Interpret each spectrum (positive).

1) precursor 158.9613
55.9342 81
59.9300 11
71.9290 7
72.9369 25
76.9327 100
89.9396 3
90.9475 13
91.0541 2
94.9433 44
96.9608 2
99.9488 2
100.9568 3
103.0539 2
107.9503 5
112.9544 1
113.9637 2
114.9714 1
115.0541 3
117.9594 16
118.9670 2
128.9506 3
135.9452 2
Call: Likely inorganic or metal-containing ion. Estimated probability 0.80. RT = 11.5 min

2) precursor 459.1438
131.0489 37 C9H7O+
145.0647 25 C10H9O+
147.0440 40 C9H7O2+
159.0439 20 C10H7O2+
161.0597 83 C10H9O2+
173.0599 35 C11H9O2+
183.0806 26 C13H11O+
185.0598 31 C12H9O2+
187.0752 28 C12H11O2+
191.0855 69 C15H11+
199.0753 36 C13H11O2+
201.0545 34 C12H9O3+
209.0962 22 C15H13O+
211.0757 59 C14H11O2+
213.0547 23 C13H9O3+
213.0914 22 C14H13O2+
217.0861 20 C13H13O3+
219.0808 92 C16H11O+
223.0758 33 C15H11O2+
225.0916 33
237.0913 100 C16H13O2+
265.0865 33
Call: Tentative composition C27H23O7+. Estimated probability 0.77. RT = 11.6 min

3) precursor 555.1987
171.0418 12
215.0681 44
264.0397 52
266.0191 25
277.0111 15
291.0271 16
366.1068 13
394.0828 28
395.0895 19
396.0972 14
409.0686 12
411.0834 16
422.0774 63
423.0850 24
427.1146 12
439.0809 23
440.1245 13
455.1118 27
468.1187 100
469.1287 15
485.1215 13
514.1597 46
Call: Not annotated. RT = 11.6 min

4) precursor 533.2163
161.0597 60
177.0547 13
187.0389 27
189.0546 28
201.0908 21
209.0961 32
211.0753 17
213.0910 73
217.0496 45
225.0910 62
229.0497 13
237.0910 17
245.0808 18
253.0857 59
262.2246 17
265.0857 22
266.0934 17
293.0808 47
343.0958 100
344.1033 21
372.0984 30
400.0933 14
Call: Candidate ion formulas, none certain: C31H33O8+ (score 0.74, explains 96%); C23H37N2O10S+ (score 0.12, explains 100%). If C31H33O8+: fragments: 343.0958 C22H15O4+, 293.0808 C18H13O4+, 265.0857 C17H13O3+, 253.0857 C16H13O3+, 245.0808 C14H13O4+, 237.0910 C16H13O2+, 229.0497 C13H9O4+, 225.0910 C15H13O2+, 217.0496 C12H9O4+, 213.0910 C14H13O2+, 211.0753 C14H11O2+, 209.0961 C15H13O+, 201.0908 C13H13O2+, 189.0546 C11H9O3+, 187.0389 C11H7O3+, 177.0547 C10H9O3+, 161.0597 C10H9O2+. RT = 11.6 min

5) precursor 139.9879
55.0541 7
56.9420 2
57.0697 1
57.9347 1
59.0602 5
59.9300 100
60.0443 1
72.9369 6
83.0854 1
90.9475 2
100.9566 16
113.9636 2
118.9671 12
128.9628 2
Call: Likely inorganic or metal-containing ion. Estimated probability 0.80. RT = 11.6 min

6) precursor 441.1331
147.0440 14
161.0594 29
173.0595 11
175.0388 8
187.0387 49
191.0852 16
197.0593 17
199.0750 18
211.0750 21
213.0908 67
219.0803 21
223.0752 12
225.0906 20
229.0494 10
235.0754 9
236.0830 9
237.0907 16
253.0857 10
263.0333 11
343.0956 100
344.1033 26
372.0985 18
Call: Reads as calcium adduct ion (CaC15H31NO9S+). Estimated probability 0.56. RT = 11.6 min

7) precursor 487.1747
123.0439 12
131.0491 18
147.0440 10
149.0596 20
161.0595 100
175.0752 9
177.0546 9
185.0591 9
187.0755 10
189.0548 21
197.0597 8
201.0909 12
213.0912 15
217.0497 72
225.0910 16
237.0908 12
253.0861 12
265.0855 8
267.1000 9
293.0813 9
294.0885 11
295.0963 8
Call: Candidate ion formulas, none certain: C29H27O7+ (score 0.80, explains 93%); C21H31N2O9S+ (score 0.13, explains 96%). If C29H27O7+: fragment formulas: 295.0963 C18H15O4+, 267.1000 C17H15O3+, 265.0855 C17H13O3+, 253.0861 C16H13O3+, 237.0908 C16H13O2+, 225.0910 C15H13O2+, 217.0497 C12H9O4+, 213.0912 C14H13O2+, 201.0909 C13H13O2+, 197.0597 C13H9O2+, 189.0548 C11H9O3+, 187.0755 C12H11O2+, 185.0591 C12H9O2+, 177.0546 C10H9O3+, 175.0752 C11H11O2+, 161.0595 C10H9O2+, 149.0596 C9H9O2+, 147.0440 C9H7O2+, 131.0491 C9H7O+, 123.0439 C7H7O2+. RT = 11.6 min

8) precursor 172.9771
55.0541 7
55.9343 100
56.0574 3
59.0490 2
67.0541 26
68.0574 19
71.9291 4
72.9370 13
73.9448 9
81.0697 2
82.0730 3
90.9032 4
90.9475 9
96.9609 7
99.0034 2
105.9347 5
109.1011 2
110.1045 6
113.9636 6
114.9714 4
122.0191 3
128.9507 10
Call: Likely inorganic or metal-containing ion. Estimated probability 0.80. RT = 11.6 min

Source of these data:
Sample origin: Piper
Mass spectrometer: Orbitrap ID-X
Study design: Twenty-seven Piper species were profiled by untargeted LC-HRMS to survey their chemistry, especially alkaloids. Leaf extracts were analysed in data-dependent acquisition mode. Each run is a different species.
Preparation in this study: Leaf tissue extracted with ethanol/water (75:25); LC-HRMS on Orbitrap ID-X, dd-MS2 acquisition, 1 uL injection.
Material: leaf
Method: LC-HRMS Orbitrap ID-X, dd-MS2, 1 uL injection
Extract: ethanol/water 75:25
Data set: Piper Plants LC-HRMS Screening
MassIVE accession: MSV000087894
